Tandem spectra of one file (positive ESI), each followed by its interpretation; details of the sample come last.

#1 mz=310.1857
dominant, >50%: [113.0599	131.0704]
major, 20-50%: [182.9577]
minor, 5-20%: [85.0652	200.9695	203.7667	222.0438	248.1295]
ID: Small ions: 131.0704 C6H11O3+, 113.0599 C6H9O2+, 85.0652 C5H9O+. Observed at 1.1 min.

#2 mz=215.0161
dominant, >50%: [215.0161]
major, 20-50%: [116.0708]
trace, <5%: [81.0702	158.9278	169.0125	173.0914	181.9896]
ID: The ion is C6H8NaO7+. This scan alone may not settle the call. Observed at 1.3 min.

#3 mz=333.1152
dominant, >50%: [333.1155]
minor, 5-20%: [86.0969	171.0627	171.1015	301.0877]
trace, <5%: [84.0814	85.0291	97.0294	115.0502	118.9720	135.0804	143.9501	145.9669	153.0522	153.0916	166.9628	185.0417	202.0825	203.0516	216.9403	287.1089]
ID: Mass differences fit C6H10O5 to 171.0627, C6H12O6 to 153.0522. Small ions: 171.1015 C9H15O3+, 153.0916 C9H13O2+, 135.0804 C9H11O+, 115.0502 C4H7N2O2+, 86.0969 C5H12N+. Possible markers: 86.0969 (leucine or isoleucine immonium). Observed at 1.0 min.

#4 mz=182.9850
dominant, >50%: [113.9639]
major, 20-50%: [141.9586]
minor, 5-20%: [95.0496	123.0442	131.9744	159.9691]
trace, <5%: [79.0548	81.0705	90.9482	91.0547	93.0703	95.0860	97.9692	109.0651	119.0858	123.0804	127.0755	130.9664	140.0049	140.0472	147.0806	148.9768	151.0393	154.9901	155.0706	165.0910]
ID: Likely inorganic or metal-containing ion. Observed at 1.1 min.

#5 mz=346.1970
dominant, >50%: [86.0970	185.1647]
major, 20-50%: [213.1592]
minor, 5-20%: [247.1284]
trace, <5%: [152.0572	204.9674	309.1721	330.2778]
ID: Ion C15H28N3O6+, likely [M+H]+ of C15H27N3O6; structure open. Class: Polypeptides. Observed at 1.2 min.
Peak assignments: 86.0970 = C5H12N+; 185.1647 = C10H21N2O+; 213.1592 = C11H21N2O2+; 247.1284 = C10H19N2O5+
Ranked candidates for C15H27N3O6 [M+H]+: Leu-Val-Asp, CC(C)CC(N)C(=O)NC(C(=O)NC(CC(=O)O)C(=O)O)C(C)C: 30%; Ile-Val-Asp, CCC(C)C(N)C(=O)NC(C(=O)NC(CC(=O)O)C(=O)O)C(C)C: 10%; other: 60%

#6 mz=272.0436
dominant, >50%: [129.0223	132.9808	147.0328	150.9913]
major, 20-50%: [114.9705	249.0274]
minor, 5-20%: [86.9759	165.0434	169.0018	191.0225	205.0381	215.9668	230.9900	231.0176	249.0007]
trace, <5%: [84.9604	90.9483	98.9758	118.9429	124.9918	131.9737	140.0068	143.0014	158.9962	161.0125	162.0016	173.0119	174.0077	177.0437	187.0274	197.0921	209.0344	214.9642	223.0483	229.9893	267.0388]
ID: Likely calcium adduct ion: CaC9H14NO6+. Observed at 1.3 min.

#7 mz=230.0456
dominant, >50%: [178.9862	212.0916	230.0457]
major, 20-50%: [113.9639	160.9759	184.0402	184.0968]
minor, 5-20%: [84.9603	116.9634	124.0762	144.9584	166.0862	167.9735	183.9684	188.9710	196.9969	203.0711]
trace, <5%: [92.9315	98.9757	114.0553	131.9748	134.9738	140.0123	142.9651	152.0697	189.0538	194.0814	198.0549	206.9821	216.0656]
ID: Likely iron adduct ion: FeC6H14N4O2+. Observed at 1.0 min.

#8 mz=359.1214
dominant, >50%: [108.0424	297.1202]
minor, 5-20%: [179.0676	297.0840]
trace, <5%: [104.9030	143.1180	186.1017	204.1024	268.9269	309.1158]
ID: Ion formula probably C16H20N2NaO6+. Class: Carboxylic acids and derivatives. This ion alone may not settle the call. Observed at 1.3 min.
Peak assignments: 108.0424 = C4H7NNaO+; 179.0676 = C8H12NaO3+; 204.1024 = C12H14NO2+; 297.0840 = C14H14N2NaO4+; 297.1202 = C14H19NO6+•

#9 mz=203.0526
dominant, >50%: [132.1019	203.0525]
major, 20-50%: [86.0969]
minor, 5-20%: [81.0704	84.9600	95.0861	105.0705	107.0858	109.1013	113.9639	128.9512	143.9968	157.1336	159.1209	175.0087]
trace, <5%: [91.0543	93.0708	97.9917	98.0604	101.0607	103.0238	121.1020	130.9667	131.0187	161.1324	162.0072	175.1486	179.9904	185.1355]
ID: Small ions: 105.0705 C8H9+, 98.0604 C5H8NO+, 91.0543 C7H7+. Observed at 1.0 min.

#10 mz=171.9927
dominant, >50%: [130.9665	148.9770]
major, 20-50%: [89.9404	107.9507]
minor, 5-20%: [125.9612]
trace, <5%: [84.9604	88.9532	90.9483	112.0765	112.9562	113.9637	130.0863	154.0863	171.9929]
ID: Likely inorganic or metal-containing ion. Observed at 1.2 min.

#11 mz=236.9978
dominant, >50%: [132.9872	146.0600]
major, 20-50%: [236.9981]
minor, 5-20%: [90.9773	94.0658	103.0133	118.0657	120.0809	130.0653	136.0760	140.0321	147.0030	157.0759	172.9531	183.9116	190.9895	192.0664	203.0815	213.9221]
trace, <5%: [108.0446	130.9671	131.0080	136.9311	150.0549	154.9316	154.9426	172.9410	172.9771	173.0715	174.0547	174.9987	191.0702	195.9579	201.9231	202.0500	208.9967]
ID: Likely inorganic or metal-containing ion. This scan alone may not settle the call. Observed at 1.2 min.

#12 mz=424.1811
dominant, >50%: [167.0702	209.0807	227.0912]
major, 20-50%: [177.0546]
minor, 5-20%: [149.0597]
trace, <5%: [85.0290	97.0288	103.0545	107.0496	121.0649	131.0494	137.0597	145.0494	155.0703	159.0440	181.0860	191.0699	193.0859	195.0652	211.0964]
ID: [M+NH4]+ of C17H26O11; a weak lead is COc1cc(C(O)C(CO)OC2OC(CO)C(O)C(O)C2O)cc(OC)c1O or something close to it. Observed at 1.1 min.
Peak assignments: 85.0290 = C4H5O2+; 121.0649 = C8H9O+; 149.0597 = C9H9O2+; 167.0702 = C9H11O3+; 177.0546 = C10H9O3+; 209.0807 = C11H13O4+; 227.0912 = C11H15O5+
Ranked candidates for C17H26O11 [M+NH4]+: COc1cc(C(O)C(O)CO)cc(OC)c1OC1OC(CO)C(O)C(O)C1O: 15%; COc1cc(C(O)C(CO)OC2OC(CO)C(O)C(O)C2O)cc(OC)c1O: 13%; COc1cc(C(OC2OC(CO)C(O)C(O)C2O)C(O)CO)cc(OC)c1O: 12%; COc1cc(C(O)C(O)COC2OC(CO)C(O)C(O)C2O)cc(OC)c1O: 3%; other: 57%

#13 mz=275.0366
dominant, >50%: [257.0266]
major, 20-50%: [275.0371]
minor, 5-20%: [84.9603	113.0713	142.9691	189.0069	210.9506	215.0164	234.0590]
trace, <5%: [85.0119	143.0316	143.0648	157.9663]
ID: Ion C8H12NaO9+, likely [M+Na]+ of C8H12O9; structure open. Observed at 1.1 min.
Peak assignments: 143.0316 = C4H8NaO4+; 215.0164 = C6H8NaO7+; 257.0266 = C8H10NaO8+; 275.0371 = C8H12NaO9+ precursor

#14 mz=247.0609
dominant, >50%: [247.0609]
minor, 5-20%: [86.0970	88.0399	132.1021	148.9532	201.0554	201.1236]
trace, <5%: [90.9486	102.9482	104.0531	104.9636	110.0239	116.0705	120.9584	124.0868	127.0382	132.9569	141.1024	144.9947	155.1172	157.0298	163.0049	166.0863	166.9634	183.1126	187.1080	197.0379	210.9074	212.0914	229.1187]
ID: Mass differences fit CH2O2 to 201.0554. Small ions: 124.0868 C6H10N3+, 116.0705 C5H10NO2+, 110.0239 C5H4NO2+, 88.0399 C3H6NO2+, 86.0970 C5H12N+. Possible markers: 86.0970 (leucine or isoleucine immonium). Observed at 1.3 min.

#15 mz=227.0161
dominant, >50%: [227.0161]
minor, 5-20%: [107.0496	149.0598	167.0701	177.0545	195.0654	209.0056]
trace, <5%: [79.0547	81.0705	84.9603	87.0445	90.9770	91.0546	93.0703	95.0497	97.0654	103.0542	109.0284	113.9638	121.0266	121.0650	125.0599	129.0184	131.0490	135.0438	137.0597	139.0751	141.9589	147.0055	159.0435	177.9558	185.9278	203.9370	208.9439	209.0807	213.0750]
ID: Ion formula probably C7H8NaO7+. Observed at 1.1 min.

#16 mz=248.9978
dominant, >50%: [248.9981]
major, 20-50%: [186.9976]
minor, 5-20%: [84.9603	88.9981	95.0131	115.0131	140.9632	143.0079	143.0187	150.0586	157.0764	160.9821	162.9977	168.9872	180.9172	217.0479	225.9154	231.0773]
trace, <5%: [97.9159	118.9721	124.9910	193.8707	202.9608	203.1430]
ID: Likely inorganic or metal-containing ion. This scan alone may not settle the call. Observed at 1.0 min.

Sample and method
Organism: Stachytarpheta cayennensis
Instrument: Q Exactive
Preparation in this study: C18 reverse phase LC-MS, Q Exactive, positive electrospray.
Material: plant
Extract: methanol-water (4:1)
Latitude and longitude as deposited: 21.63 N, 158.05 W
Method: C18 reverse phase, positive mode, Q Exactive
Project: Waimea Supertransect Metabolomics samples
